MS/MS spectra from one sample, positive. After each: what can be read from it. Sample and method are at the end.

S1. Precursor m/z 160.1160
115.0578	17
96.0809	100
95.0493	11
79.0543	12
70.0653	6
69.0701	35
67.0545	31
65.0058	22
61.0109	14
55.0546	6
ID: Tentative formulas, best first: C8H18NS+ (74% of fragment height). If right, neutral C8H17NS, [M+H]+. Assuming C8H18NS+: assigned ions: 115.0578 C6H11S+, 96.0809 C6H10N+, 79.0543 C6H7+, 70.0653 C4H8N+, 69.0701 C5H9+, 67.0545 C5H7+, 61.0109 C2H5S+, 55.0546 C4H7+. The spectrum may be mixed. Observed at 1.2 min. CE 30.

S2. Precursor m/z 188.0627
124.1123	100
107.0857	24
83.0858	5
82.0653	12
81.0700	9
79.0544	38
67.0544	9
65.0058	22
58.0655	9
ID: Unassigned. The spectrum may be mixed. Observed at 1.1 min. CE 30.

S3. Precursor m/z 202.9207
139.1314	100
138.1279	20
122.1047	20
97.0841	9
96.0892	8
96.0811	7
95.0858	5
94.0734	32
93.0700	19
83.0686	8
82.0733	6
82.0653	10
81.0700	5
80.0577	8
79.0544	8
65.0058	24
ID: Not annotated. The spectrum may be mixed. Observed at 1.1 min. CE 30.

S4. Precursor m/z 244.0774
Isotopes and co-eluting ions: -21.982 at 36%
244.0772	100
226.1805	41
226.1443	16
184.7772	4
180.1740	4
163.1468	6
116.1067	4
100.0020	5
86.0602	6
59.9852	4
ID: The ion is C9H19KNO2S+. This ion alone may not settle the call. Observed at 1.9 min. CE 30.

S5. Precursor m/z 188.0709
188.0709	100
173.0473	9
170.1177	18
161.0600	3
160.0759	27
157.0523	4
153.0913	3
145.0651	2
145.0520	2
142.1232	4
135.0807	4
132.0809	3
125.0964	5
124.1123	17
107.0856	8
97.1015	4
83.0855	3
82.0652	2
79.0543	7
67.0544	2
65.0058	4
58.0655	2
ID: Tentative composition C11H10NO2+. The spectrum may be mixed. Observed at 1.3 min. CE 30.

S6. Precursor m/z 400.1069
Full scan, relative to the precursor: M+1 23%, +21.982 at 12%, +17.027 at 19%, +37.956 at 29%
247.0610	7	C13H11O5+ (C4H11NO3S lost)
222.0767	19	C11H12NO4+ (C6H10O4S lost)
204.0663	21	C11H10NO3+ (C6H12O5S lost)
191.0577	13	C10H9NO3+•
190.0506	7	C10H8NO3+
176.0710	100	C10H10NO2+
173.0478	7
172.0397	15	C10H6NO2+
160.0759	13	C10H10NO+
148.0394	27	C8H6NO2+
146.0603	50	C9H8NO+
145.0524	26	C9H7NO+•
127.0389	7	C6H7O3+
109.0289	6	C6H5O2+
81.0337	5	C5H5O+
ID: Tentative composition C17H22NO8S+. Estimated probability 0.81. Observed at 1.6 min. CE 30.

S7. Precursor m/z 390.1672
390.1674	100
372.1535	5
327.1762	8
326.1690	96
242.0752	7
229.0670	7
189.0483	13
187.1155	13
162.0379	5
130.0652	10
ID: Tentative formulas, best first: C20H28N3OS2+ (95% of fragment height). If right, neutral C20H27N3OS2, [M+H]+. Assuming C20H28N3OS2+: fragment formulas: 326.1690 C19H24N3S+, 242.0752 C13H12N3S+, 189.0483 C10H9N2S+, 187.1155 C10H19OS+, 162.0379 C9H8NS+, 130.0652 C9H8N+. Observed at 1.1 min. CE 30.

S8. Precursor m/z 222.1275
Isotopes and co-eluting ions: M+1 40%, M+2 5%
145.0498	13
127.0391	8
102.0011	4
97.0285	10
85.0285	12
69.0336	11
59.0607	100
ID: By mass alone: 59.0607 C2H7N2+. Observed at 3.2 min. CE 30.

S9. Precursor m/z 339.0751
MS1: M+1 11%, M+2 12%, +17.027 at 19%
321.0641	8	C12H17O8S+ (H2O lost)
165.0584	12	C6H13O3S+ (C6H6O6 lost)
147.0476	100	C6H11O2S+ (C6H8O7 lost)
119.0528	39	C5H11OS+
101.0600	10	C5H9O2+
55.0546	5	C4H7+
ID: Tentative composition C12H19O9S+. Estimated probability 0.51. Observed at 4.0 min. CE 30.

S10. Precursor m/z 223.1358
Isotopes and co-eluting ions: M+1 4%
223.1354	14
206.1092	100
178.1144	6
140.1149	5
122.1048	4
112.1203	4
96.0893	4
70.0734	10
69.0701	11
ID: Losses from the precursor: NH3 to 206.1092. Observed at 1.6 min. CE 30.

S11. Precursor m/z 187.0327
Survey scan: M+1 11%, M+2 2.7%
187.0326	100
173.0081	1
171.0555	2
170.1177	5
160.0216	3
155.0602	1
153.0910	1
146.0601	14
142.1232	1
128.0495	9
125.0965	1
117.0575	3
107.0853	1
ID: The ion is C10H7N2S+. Possibly formed in the source. Observed at 1.7 min. CE 30.

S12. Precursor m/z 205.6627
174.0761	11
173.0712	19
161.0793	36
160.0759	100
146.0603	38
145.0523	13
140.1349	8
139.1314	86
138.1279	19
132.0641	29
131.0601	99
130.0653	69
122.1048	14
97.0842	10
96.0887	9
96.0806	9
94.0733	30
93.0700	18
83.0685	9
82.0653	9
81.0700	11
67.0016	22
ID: No annotation. The spectrum may be mixed. Observed at 1.1 min. CE 30.

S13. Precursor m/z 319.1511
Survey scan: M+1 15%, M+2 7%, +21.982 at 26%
172.0754	7	C11H10NO+ (C3H17NOS2 lost)
160.0793	100	C7H14NOS+ (C7H13NOS lost)
115.0581	6	C6H11S+
96.0809	11	C6H10N+
69.0700	4	C5H9+
67.0545	6	C5H7+
ID: Tentatively 6-methylsulfinylhexanenitrile, C[S+]([O-])CCCCCC#N (C7H13NOS, [2M+H]+). This ion alone may not settle the call. Estimated probability 0.52. Observed at 1.2 min. CE 30.

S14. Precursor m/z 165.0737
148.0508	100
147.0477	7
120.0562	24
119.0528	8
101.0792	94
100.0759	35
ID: By mass alone: 100.0759 C5H10NO+. The spectrum may be mixed. Observed at 3.2 min. CE 30.

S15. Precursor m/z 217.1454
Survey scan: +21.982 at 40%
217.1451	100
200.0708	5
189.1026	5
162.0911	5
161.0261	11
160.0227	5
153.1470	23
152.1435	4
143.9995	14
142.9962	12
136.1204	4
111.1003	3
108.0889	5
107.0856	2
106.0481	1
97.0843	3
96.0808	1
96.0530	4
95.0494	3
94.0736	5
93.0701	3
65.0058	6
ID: By mass alone: 162.0911 C10H12NO+, 152.1435 C10H18N+, 96.0808 C6H10N+. Observed at 1.1 min. CE 30.

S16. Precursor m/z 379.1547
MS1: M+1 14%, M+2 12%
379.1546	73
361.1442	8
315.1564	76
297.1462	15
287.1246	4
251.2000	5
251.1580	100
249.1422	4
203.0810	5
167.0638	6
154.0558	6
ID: Tentative composition C16H21N6O5+. The selected precursor is its M+2 isotope peak. Observed at 1.6 min. CE 30.

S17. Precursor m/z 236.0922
236.0915	6	C12H14NO4+ precursor
204.1136	19
204.0661	16	C11H10NO3+ (CH4O lost)
176.0709	100	C10H10NO2+ (C2H4O2 lost)
162.0548	6	C9H8NO2+ (C3H6O2 lost)
ID: Ion C12H14NO4+, likely [M+H]+ of C12H13NO4; structure open. Estimated probability 0.76. Observed at 1.1 min. CE 30.

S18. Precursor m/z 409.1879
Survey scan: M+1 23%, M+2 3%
205.0974	50	C11H13N2O2+
160.0758	100	C10H10NO+
ID: Tentative composition C22H25N4O4+. Estimated probability 0.72. Observed at 1.3 min. CE 30.

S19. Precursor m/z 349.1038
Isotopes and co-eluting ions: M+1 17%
304.0820	8	C15H14NO6+ (CH3NO lost)
186.0553	6	C11H8NO2+ (C5H9NO5 lost)
173.0712	100	C10H9N2O+ (C6H8O6 lost)
158.0604	5	C10H8NO+ (C6H9NO6 lost)
145.0763	8	C9H9N2+
130.0653	5	C9H8N+
ID: Tentative composition C16H17N2O7+. Estimated probability 0.71. Observed at 2.4 min. CE 30.

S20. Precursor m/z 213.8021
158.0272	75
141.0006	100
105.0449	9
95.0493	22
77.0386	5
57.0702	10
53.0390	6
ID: No annotation. Observed at 1.1 min. CE 30.

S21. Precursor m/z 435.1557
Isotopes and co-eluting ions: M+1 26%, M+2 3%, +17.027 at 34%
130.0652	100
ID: By mass alone: 130.0652 C9H8N+. Possible markers: 130.0652 (indole methylene). Tentative formulas, best first: C24H23N2O6+ (81% of fragment height). If right, neutral C24H22N2O6, [M+H]+. Observed at 1.4 min. CE 30.

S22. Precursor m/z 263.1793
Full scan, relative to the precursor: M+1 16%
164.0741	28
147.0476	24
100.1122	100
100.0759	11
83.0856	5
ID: Tentative formulas, best first: C12H27N2O2S+ (94% of fragment height). If right, neutral C12H26N2O2S, [M+H]+. Assuming C12H27N2O2S+: main product ions: 164.0741 C6H14NO2S+, 147.0476 C6H11O2S+, 100.1122 C6H14N+, 100.0759 C5H10NO+, 83.0856 C6H11+. Observed at 3.3 min. CE 30.

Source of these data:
Organism: Arabidopsis thaliana
Mass spectrometer: Thermo Q Exactive HF hybrid Orbitrap
Material: plant tissue
Method: HILIC amide, positive mode
Project: Arabidopsis Nit1 knockout metabolomics
Repository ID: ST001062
